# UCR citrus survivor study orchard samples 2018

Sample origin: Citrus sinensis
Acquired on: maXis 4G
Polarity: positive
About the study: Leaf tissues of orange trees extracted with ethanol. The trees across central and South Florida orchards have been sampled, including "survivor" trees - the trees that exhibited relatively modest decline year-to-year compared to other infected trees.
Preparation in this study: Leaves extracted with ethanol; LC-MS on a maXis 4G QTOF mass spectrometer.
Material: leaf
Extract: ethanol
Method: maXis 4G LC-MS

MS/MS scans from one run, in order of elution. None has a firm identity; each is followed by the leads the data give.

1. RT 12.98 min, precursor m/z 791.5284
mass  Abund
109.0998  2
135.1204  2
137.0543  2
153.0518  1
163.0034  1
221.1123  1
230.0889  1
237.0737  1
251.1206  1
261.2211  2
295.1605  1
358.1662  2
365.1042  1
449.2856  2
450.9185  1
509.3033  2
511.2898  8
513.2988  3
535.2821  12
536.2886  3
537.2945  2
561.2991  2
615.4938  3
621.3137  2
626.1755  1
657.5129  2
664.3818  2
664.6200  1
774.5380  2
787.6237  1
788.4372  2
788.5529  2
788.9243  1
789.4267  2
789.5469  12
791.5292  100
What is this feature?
Neutral losses: C6H8O6 to 615.4938. No formula scored well. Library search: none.

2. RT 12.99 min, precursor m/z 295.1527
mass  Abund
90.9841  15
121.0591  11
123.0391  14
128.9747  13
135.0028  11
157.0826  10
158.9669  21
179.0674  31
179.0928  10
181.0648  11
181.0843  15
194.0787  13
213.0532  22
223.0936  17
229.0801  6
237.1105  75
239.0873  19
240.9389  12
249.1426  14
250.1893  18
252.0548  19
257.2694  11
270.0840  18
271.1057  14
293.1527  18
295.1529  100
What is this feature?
Ion formula probably C14H24NaO5+. A better scan would help confirm this.

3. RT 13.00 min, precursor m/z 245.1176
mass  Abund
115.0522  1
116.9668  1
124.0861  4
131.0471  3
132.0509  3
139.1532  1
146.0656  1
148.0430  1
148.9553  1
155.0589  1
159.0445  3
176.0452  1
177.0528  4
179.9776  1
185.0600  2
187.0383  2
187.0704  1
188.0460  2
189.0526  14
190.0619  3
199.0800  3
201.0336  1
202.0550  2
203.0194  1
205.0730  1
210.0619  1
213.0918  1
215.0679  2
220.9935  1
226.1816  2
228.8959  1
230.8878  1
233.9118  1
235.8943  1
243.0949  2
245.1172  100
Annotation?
Ion formula C15H17O3+; adduct and structure open.

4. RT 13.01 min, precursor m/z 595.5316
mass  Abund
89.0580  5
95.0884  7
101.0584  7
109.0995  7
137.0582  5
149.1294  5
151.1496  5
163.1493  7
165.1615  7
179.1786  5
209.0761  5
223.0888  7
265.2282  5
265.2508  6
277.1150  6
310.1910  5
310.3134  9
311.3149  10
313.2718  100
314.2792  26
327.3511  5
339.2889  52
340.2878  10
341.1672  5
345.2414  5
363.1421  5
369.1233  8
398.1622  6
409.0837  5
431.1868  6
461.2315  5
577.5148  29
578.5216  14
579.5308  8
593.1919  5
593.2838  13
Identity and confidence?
Ion formula C37H71O5+; adduct and structure open.

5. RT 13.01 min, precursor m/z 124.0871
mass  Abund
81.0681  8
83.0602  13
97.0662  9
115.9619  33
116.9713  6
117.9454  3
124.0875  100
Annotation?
Ion formula C6H10N3+; adduct and structure open. A better scan would help confirm this.

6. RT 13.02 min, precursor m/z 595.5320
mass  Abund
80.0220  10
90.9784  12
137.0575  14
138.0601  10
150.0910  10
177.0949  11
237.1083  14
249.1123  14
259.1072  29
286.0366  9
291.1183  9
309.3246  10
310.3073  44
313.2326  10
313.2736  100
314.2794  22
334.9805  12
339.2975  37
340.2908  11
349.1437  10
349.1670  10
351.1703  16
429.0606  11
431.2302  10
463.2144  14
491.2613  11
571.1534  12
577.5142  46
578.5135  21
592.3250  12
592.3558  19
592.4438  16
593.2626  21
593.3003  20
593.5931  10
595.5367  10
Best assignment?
Ion formula C37H71O5+; adduct and structure open. A better scan would help confirm this. Some main peaks are unassigned, so the spectrum may be mixed.

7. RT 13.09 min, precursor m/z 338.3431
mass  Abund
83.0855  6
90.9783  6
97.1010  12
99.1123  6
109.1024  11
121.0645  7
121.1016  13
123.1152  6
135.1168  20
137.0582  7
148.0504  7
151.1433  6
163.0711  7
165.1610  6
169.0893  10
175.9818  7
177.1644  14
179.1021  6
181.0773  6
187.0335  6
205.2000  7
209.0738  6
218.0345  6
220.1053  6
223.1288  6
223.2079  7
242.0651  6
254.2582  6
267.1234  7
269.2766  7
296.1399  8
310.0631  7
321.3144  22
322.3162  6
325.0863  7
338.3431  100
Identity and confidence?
Ion formula C22H44NO+; adduct and structure open. A better scan would help confirm this.

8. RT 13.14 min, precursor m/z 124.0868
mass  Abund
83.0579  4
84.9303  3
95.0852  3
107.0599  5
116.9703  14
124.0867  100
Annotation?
Likely formula C6H9N3 ([M+H]+, ion C6H10N3+).

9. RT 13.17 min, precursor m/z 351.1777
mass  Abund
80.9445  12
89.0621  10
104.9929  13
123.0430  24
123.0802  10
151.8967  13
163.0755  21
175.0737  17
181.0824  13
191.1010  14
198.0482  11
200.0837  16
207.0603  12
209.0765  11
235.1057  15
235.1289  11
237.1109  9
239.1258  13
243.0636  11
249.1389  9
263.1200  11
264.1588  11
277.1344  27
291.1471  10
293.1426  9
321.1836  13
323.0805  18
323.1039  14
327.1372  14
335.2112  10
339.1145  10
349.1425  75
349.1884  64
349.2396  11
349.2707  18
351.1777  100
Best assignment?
Ion formula probably C17H28NaO6+. A better scan would help confirm this. Some main peaks are unassigned, so the spectrum may be mixed.

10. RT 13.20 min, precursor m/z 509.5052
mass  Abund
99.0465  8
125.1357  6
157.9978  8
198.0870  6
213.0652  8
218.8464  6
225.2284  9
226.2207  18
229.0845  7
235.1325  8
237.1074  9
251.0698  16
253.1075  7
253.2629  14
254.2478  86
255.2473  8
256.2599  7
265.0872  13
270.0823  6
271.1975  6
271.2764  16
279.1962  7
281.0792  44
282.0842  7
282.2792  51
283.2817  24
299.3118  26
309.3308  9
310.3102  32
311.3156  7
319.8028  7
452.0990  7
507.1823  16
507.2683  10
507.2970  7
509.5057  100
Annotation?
Ion formula probably C32H65N2O2+. A better scan would help confirm this.

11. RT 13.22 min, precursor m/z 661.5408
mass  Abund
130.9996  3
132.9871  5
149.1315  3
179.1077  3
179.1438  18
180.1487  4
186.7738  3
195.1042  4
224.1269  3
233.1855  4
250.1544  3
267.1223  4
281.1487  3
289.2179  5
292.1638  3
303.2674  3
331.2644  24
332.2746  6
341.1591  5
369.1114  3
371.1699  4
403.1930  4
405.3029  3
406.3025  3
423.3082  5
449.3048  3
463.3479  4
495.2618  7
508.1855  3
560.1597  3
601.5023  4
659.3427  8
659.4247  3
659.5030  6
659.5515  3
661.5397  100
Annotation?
Ion formula probably C41H73O6+.

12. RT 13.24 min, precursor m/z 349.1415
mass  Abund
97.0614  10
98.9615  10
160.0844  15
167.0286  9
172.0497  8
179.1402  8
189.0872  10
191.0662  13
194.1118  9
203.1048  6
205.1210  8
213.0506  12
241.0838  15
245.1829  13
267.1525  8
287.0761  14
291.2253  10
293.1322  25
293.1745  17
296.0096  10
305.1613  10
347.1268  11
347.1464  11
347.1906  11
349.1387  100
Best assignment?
Ion formula probably C20H22NaO4+. A better scan would help confirm this.

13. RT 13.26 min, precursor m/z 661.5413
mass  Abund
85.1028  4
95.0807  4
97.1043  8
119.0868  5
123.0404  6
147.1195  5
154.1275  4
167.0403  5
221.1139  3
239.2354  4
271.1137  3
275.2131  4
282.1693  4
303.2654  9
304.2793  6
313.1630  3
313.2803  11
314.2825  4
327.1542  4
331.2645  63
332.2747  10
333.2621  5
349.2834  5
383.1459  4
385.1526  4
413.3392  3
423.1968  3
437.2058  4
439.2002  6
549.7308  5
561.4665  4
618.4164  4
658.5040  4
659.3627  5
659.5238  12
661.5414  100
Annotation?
Ion formula probably C41H73O6+.

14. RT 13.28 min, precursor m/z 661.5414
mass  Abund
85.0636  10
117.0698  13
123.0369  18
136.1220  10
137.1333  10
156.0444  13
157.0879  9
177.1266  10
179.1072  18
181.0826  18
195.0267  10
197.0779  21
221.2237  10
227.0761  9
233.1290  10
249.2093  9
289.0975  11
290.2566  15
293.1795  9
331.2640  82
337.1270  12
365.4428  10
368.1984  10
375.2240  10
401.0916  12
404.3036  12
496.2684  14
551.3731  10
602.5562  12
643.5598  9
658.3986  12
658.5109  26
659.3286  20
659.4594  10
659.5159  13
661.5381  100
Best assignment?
Ion formula probably C41H73O6+. A better scan would help confirm this.

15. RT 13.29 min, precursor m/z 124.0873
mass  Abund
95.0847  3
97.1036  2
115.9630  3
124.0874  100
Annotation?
Ion formula probably C6H10N3+. A better scan would help confirm this.
